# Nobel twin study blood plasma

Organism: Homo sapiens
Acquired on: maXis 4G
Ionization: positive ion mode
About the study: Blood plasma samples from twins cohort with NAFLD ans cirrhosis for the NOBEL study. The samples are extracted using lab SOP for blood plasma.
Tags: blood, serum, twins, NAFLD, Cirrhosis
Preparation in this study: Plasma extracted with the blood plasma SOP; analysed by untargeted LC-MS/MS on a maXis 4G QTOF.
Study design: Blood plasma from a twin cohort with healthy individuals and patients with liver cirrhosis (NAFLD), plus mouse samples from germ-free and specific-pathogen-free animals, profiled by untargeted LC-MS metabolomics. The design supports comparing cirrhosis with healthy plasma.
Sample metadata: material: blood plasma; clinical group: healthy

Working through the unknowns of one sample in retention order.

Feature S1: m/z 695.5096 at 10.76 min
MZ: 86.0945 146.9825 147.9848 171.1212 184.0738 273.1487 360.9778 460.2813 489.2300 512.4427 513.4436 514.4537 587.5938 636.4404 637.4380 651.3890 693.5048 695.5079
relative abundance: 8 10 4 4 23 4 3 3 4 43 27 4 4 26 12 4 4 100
Probably SM 32:2;O2, C37H73N2O6P, as [M+Na]+. Estimated probability 0.74.
Annotated peaks: m/z 460.2813 C23H43NO6P+ | m/z 512.4427 C32H59NNaO2+

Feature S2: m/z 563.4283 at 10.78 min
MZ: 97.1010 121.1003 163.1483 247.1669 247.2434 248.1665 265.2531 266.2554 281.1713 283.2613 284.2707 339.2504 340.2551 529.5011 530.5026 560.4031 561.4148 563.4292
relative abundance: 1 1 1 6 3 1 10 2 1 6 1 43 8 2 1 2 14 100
C32H60NaO6+; most likely C32H60O6 as [M+Na]+. No structure assigned. This scan alone may not settle the call. Estimated probability 0.72.
Annotated peaks: m/z 247.1669 C14H24NaO2+ | m/z 265.2531 C18H33O+ | m/z 339.2504 C18H36NaO4+ | m/z 563.4292 C32H60NaO6+ precursor

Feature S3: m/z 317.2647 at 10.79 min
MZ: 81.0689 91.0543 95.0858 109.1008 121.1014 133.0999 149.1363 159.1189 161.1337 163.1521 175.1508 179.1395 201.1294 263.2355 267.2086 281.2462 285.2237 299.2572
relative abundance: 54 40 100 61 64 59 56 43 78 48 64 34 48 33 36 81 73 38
By mass alone: 109.1008 C8H13+, 95.0858 C7H11+, 91.0543 C7H7+. No confident formula. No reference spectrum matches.

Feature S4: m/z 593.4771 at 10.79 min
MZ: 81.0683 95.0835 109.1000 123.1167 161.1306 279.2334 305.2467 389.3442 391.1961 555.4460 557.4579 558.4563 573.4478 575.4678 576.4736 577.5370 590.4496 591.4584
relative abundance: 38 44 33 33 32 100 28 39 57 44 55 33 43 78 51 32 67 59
Best ion formula, uncertain: C36H65O6+.

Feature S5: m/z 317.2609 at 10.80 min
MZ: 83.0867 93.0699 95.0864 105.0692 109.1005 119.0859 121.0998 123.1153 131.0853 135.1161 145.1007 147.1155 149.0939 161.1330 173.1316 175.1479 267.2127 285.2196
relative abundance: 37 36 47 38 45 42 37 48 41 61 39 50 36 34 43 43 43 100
By mass alone: 119.0859 C9H11+, 109.1005 C8H13+, 105.0692 C8H9+, 93.0699 C7H9+. No confident formula. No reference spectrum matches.

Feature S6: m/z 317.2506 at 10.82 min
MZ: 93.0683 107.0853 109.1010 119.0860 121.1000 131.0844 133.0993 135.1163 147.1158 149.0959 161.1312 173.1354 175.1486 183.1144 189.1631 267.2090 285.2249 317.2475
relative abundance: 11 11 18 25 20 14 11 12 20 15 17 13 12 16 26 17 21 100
Precursor loses CH4O to 285.2249. By mass alone: 109.1010 C8H13+, 107.0853 C8H11+. Tentative formulas, best first: C18H37O2S+ 0.27. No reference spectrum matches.

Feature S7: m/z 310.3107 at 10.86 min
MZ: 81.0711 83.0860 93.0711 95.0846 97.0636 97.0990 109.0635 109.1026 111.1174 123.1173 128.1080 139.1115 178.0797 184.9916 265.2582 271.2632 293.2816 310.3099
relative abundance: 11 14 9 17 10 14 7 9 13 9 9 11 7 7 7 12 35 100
Best ion formula, uncertain: C20H40NO+.

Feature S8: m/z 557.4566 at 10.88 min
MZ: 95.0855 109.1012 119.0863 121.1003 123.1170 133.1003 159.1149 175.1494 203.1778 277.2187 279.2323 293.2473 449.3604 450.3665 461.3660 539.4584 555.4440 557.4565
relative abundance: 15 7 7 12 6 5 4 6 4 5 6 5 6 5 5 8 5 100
The ion is C36H61O4+.

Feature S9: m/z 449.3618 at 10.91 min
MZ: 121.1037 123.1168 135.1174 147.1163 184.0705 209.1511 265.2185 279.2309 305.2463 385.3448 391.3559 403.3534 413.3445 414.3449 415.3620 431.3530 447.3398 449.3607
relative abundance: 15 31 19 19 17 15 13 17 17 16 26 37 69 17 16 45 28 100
Best ion formula, uncertain: C28H49O4+.

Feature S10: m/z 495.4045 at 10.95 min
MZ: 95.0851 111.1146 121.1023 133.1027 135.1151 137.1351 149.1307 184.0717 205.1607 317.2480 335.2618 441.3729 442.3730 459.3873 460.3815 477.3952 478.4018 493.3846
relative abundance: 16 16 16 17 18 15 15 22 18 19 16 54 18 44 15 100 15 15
The ion is C30H55O5+.

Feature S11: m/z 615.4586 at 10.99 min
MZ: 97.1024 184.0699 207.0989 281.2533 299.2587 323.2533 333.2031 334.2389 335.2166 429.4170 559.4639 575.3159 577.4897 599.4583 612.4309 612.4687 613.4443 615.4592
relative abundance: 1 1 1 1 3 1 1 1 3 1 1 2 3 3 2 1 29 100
Best ion formula, uncertain: C36H64NaO6+.

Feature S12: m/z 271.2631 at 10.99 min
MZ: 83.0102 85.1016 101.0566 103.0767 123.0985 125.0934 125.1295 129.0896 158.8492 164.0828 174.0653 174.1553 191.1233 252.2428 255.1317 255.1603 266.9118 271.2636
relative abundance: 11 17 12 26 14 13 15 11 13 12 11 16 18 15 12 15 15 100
Best ion formula, uncertain: C17H35O2+. Much of the strong signal is not assigned to this ion.

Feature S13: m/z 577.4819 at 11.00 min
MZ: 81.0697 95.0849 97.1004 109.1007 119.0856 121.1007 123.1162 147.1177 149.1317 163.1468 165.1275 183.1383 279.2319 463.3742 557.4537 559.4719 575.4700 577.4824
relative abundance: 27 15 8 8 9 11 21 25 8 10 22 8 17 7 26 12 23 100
Best ion formula, uncertain: C36H65O5+. Estimated probability 0.51.
Annotated peaks: m/z 81.0697 C6H9+ | m/z 95.0849 C7H11+ | m/z 97.1004 C7H13+ | m/z 109.1007 C8H13+ | m/z 119.0856 C9H11+ | m/z 121.1007 C9H13+ | m/z 123.1162 C9H15+ | m/z 149.1317 C11H17+ | m/z 165.1275 C11H17O+ | m/z 183.1383 C11H19O2+ | m/z 279.2319 C18H31O2+ | m/z 559.4719 C36H63O4+ (loss of H2O) | m/z 577.4824 C36H65O5+ precursor

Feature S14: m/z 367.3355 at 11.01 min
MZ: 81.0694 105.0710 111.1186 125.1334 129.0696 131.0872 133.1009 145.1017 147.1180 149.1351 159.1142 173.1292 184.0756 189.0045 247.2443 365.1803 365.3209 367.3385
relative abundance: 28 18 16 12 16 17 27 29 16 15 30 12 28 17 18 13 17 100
By mass alone: 133.1009 C10H13+, 129.0696 C10H9+, 81.0694 C6H9+. No confident formula. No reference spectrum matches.

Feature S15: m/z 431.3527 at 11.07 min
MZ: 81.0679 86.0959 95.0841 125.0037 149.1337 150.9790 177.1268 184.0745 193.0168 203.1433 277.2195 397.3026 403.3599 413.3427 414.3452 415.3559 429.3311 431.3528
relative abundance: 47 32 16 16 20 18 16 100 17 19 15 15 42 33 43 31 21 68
Precursor loses H2O to 413.3427. By mass alone: 86.0959 C5H12N+. No confident formula. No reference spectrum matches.
